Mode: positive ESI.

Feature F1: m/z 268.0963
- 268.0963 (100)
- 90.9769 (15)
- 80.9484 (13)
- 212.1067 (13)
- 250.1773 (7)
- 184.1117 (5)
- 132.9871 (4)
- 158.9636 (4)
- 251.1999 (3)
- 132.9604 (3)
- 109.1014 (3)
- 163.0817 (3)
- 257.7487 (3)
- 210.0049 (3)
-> The ion is C16H14NO3+. tR 4.3 min.

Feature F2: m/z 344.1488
- 268.0963 (100) C16H14NO3+ loss of C3H8O2
- 286.1068 (58) C16H16NO4+ loss of C3H6O
- 298.1065 (38)
- 316.1175 (24) C17H18NO5+ loss of C2H4
- 90.9770 (20)
- 300.1233 (11) C17H18NO4+ loss of C2H4O
- 269.0993 (11)
- 299.1096 (9)
- 80.9483 (8)
- 82.9454 (5)
- 317.1210 (5)
- 287.1100 (4)
- 123.0802 (2)
-> C19H22NO5+; most likely C19H21NO5 as [M+H]+. No structure assigned. tR 4.3 min.

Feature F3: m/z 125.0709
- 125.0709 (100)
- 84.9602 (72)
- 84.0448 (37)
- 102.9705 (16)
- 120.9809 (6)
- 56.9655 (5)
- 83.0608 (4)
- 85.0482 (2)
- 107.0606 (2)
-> Ion formula probably C6H9N2O+. tR 4.3 min.

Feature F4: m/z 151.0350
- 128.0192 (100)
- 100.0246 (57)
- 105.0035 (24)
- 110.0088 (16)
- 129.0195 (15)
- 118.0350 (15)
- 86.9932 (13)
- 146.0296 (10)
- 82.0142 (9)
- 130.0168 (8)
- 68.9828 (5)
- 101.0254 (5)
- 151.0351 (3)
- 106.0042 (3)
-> Probably not a sample metabolite as such: magnesium adduct ion, MgC5H7N2O2+. tR 4.3 min.

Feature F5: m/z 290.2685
- 290.2684 (100) precursor
- 242.2474 (29) C15H32NO+ loss of CH4O2
- 122.0812 (9) C4H12NO3+
- 243.2507 (7)
- 74.0606 (7) C3H8NO+
- 88.0761 (6) C4H10NO+
- 56.0502 (4) C3H6N+
- 58.0659 (4) C3H8N+
- 90.9771 (3)
- 118.0863 (3) C5H12NO2+
- 71.0861 (2) C5H11+
- 57.0706 (2) C4H9+
- 86.0605 (2) C4H8NO+
- 80.9483 (1)
-> C16H36NO3+; most likely C16H35NO3 as [M+H]+. No structure assigned. tR 4.4 min.
Structure candidates for C16H35NO3 [M+H]+, most likely first: N,N-bis(2-hydroxyethyl)dodecan-1-amine oxide, CCCCCCCCCCCC[N+]([O-])(CCO)CCO, p=49%; other, p=51%

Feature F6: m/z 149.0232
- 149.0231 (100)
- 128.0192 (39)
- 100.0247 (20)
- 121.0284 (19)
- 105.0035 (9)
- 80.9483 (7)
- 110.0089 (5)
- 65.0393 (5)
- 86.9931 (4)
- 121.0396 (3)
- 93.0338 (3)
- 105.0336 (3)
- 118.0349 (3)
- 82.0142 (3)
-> The ion is C8H5O3+. Possibly formed in the source. tR 4.4 min.

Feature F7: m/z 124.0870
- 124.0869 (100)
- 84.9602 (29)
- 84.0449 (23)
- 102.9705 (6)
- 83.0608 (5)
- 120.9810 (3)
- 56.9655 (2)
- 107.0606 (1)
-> Ion formula probably C6H10N3+. This spectrum alone may not be enough to confirm it. tR 4.4 min.

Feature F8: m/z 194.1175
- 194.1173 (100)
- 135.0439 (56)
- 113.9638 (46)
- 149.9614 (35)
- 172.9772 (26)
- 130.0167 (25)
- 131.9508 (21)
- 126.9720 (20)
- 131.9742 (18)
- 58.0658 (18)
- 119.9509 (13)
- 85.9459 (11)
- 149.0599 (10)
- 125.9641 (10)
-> The ion is C11H16NO2+. A better scan would help confirm this. Much of the strong signal is not assigned to this ion. tR 4.4 min.

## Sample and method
Acquired on: Q Exactive
Run details: run type: pooled QC
Dataset: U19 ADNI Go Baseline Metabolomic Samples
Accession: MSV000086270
